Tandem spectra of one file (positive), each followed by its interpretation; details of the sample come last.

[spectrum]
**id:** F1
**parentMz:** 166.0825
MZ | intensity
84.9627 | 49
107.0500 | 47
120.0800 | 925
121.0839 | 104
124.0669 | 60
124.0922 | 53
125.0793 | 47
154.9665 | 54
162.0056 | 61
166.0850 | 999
Tentative composition C7H13NNaO2+. A better scan would help confirm this. Eluted at 50 s.

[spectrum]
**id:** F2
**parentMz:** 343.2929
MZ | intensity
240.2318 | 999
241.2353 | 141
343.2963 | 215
Tentative composition C19H39N2O3+. Estimated probability 0.81. Eluted at 285 s.
Annotated peaks: 240.2318 C15H30NO+; 343.2963 C19H39N2O3+ (precursor)

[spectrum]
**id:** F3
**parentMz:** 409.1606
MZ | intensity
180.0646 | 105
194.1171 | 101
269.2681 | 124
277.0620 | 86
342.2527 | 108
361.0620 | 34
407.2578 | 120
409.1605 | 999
Composition C22H26NaO6+; not identified further. Another ion of the same compound would help confirm this. Eluted at 320 s.

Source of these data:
Source: Homo sapiens
Acquired on: maXis
Preparation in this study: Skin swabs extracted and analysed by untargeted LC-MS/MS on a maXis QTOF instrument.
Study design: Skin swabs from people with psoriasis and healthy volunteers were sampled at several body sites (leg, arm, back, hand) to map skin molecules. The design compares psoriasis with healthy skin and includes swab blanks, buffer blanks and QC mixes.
Run details: material: skin swab; clinical group: healthy
Dataset: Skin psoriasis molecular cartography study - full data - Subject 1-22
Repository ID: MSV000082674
